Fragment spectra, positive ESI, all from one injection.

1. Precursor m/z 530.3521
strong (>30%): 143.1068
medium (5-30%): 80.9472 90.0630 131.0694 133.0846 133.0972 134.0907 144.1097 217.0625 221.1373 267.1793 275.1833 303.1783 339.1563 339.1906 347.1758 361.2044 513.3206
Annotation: Fragments with one fitting formula: 143.1068 C8H15O2+, 133.0972 C5H13N2O2+. Retention time: 16.7 min.

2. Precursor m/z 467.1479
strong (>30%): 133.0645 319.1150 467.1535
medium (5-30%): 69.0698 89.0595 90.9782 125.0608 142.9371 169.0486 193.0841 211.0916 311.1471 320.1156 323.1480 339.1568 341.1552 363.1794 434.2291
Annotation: Fragments with one fitting formula: 89.0595 C4H9O2+, 69.0698 C5H9+. Retention time: 16.9 min.

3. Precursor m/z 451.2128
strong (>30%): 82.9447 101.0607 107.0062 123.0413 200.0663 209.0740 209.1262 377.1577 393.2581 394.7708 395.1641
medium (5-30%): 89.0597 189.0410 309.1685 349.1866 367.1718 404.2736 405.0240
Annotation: Fragments with one fitting formula: 89.0597 C4H9O2+. Retention time: 17.2 min.

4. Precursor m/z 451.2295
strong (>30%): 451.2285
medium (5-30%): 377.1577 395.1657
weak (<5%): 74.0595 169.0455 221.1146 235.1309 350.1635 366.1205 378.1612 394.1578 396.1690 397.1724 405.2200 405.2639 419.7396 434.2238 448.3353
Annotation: Tentative composition C22H36NaO8+. Retention time: 16.6 min.
Peak assignments: 221.1146: C11H18NaO3+ | 235.1309: C12H20NaO3+ | 377.1577: C18H26NaO7+ loss of C4H10O | 395.1657: C18H28NaO8+ loss of C4H8 | 451.2285: C22H36NaO8+ (precursor)

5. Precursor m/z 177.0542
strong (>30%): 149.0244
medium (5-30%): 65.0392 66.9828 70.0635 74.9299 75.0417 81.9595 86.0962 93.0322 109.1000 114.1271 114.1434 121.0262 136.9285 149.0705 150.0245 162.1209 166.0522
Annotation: Fragments with one fitting formula: 65.0392 C5H5+. Retention time: 16.5 min.

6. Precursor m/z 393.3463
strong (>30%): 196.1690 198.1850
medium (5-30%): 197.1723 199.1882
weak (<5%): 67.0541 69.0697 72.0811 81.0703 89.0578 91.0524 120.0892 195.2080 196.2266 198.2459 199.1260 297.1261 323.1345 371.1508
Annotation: Formula candidates: C24H45N2O2+ (score 0.60, explains 56%). The first would be C24H44N2O2 as [M+H]+. Assuming C24H45N2O2+: fragment formulas: 198.1850 C12H24NO+, 196.1690 C12H22NO+. Retention time: 16.5 min.

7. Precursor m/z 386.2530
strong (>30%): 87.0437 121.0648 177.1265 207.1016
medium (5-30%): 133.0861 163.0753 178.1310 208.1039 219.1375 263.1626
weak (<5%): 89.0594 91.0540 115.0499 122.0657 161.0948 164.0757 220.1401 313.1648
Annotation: Likely Cc1cc(CCC(=O)OCCOCCOCCO)cc(C(C)(C)C)c1O (C20H32O6, [M+NH4]+). Retention time: 17.0 min.
Chance of each structure for C20H32O6 [M+NH4]+: Cc1cc(CCC(=O)OCCOCCOCCO)cc(C(C)(C)C)c1O 0.78 | not listed 0.22
Peak assignments: 87.0437: C4H7O2+ | 121.0648: C8H9O+ | 133.0861: C6H13O3+ | 163.0753: C10H11O2+ | 177.1265: C12H17O+ | 207.1016: C12H15O3+

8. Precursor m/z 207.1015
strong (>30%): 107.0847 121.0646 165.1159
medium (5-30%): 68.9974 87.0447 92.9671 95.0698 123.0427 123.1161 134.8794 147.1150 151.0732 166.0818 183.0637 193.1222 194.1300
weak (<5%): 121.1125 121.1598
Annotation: Tentative composition C12H15O3+. Retention time: 17.0 min.
Peak assignments: 68.9974: C3HO2+ | 87.0447: C4H7O2+ | 107.0847: C8H11+ | 121.0646: C8H9O+ loss of C4H6O2 | 123.1161: C9H15+ loss of C3O3

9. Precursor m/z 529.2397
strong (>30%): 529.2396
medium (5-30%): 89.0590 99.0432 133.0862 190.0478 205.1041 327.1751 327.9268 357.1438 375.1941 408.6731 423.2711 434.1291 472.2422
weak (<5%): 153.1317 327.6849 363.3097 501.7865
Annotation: Tentative composition C27H38NaO9+. Retention time: 16.5 min.

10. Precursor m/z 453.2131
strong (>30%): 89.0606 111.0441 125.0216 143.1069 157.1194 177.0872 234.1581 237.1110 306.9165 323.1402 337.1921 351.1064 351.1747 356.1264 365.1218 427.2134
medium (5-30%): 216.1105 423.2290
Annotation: Fragments with one fitting formula: 143.1069 C8H15O2+, 111.0441 C6H7O2+, 89.0606 C4H9O2+. Retention time: 17.3 min.

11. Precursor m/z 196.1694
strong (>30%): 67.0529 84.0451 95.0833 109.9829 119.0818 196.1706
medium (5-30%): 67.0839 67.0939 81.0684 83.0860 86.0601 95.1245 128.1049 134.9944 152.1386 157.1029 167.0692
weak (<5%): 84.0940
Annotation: Composition C12H22NO+; not identified further. A better scan would help confirm this. Retention time: 17.2 min.

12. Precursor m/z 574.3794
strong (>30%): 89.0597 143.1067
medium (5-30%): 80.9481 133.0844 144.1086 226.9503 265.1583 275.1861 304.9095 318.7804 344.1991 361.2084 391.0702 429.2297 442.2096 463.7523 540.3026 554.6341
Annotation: Tentative composition C26H56NO12+. Retention time: 16.8 min.

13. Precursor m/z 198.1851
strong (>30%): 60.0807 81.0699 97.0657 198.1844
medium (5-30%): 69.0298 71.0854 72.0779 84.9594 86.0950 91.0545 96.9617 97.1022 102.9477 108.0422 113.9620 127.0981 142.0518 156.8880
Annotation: Ion C12H24NO+, likely [M+H]+ of C12H23NO; structure open. Retention time: 16.8 min.

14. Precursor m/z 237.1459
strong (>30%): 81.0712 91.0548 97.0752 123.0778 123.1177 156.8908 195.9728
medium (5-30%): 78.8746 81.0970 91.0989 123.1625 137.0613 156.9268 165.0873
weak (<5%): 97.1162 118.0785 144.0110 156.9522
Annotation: Not annotated. Retention time: 16.9 min.

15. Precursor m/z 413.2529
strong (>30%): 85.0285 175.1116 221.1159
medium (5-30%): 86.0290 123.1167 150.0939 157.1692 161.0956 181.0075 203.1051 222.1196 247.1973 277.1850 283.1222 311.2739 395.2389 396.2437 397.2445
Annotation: Tentative composition C22H37O7+. Retention time: 17.2 min.
Peak assignments: 85.0285: C4H5O2+ | 123.1167: C9H15+ | 161.0956: C11H13O+ | 175.1116: C12H15O+ | 221.1159: C13H17O3+

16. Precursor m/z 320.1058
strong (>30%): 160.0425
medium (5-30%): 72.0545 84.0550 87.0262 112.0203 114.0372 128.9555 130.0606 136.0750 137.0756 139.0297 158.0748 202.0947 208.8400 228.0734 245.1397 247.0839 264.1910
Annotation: Tentative composition C15H18N3O3S+. Retention time: 16.9 min.
Peak assignments: 84.0550: C3H6N3+ | 87.0262: C4H7S+ | 114.0372: C5H8NS+ | 130.0606: C4H8N3O2+ | 136.0750: C8H10NO+ | 158.0748: C6H12N3S+ | 160.0425: C6H10NO2S+

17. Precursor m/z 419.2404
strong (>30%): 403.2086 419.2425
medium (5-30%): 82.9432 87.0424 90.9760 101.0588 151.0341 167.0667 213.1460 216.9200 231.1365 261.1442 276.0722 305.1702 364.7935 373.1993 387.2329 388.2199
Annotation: Tentative composition C22H36NaO6+. Retention time: 16.7 min.

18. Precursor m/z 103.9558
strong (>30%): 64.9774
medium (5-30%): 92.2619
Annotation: Reads as inorganic or metal-containing ion. A better scan would help confirm this. Retention time: 16.6 min.

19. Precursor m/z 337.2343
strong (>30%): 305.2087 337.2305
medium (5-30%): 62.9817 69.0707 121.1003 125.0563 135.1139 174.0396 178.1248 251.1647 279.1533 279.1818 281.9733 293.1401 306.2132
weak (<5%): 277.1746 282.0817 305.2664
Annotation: Tentative composition C18H34NaO4+. Retention time: 17.2 min.
Chance of each structure for C18H34O4 [M+Na]+: Dibutyl sebacate, CCCCOC(=O)CCCCCCCCC(=O)OCCCC 0.24 | not listed 0.76
Peak assignments: 69.0707: C5H9+ | 121.1003: C9H13+ | 125.0563: C5H10NaO2+ | 305.2087: C17H30NaO3+ loss of CH4O

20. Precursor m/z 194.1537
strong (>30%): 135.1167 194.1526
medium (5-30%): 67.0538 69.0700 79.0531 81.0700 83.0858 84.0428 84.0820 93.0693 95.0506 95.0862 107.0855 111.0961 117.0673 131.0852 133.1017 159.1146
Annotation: Ion C12H20NO+, likely [M+H]+ of C12H19NO; structure open. Retention time: 16.4 min.
Peak assignments: 67.0538: C5H7+ | 69.0700: C5H9+ | 81.0700: C6H9+ | 83.0858: C6H11+ | 93.0693: C7H9+ | 95.0862: C7H11+ loss of C5H9NO | 107.0855: C8H11+ loss of C4H9NO | 131.0852: C10H11+ loss of C2H9NO | 133.1017: C10H13+ loss of C2H7NO | 135.1167: C10H15+ loss of C2H5NO | 194.1526: C12H20NO+ (precursor)

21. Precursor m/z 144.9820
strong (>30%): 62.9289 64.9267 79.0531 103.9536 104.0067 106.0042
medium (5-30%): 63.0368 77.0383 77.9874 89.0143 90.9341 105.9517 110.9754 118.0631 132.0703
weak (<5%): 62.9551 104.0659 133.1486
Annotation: Reads as inorganic or metal-containing ion. Retention time: 16.8 min.

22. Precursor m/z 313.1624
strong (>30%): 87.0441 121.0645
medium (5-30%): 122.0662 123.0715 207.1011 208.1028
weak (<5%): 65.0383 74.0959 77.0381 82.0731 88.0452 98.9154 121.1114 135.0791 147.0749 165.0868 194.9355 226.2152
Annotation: Formula candidates: C16H25O6+ (score 0.09, explains 47%). Fragments with one fitting formula: 87.0441 C4H7O2+. Retention time: 17.0 min.

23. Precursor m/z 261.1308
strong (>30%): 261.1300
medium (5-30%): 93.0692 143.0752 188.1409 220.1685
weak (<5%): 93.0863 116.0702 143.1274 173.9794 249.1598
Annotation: Fragments with one fitting formula: 116.0702 C5H10NO2+, 93.0692 C7H9+. Retention time: 16.5 min.

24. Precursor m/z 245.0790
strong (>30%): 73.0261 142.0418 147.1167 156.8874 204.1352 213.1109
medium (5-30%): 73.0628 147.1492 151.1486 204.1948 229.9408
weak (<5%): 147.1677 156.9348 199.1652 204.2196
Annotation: Tentative composition C12H14NaO4+. Another ion of the same compound would help confirm this. Much of the strong signal is not assigned to this ion. Retention time: 16.4 min.

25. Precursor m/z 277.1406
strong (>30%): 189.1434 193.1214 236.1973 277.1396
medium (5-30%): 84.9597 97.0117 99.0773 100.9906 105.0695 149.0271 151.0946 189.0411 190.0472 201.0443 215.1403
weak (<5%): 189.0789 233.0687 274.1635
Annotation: Tentative composition C14H22NaO4+. Another ion of the same compound would help confirm this. Much of the strong signal is not assigned to this ion. Retention time: 16.6 min.

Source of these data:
Species: Homo sapiens
Mass spectrometer: 6540 Q-TOF LC/MS
Preparation in this study: Intracellular metabolites extracted with cold acetonitrile/water and methanol:ACN:water; HSS T3 C18 reversed-phase UPLC, Agilent 6540 Q-TOF, positive mode, data-dependent MS/MS.
Time: 16 h
Material: MAIT cells (CD161+ TCR Va7.2+), intracellular extract
Treatment: IL-12/IL-18 plus anti-CD3/CD28
Study: Metabolomics Workbench ST001653 - GNPS Mucosal-Associated-Invariant-T (MAIT) cells stimulated with IL-12/IL-12, anti-CD3/CD28 or both for 16 hours
Tags: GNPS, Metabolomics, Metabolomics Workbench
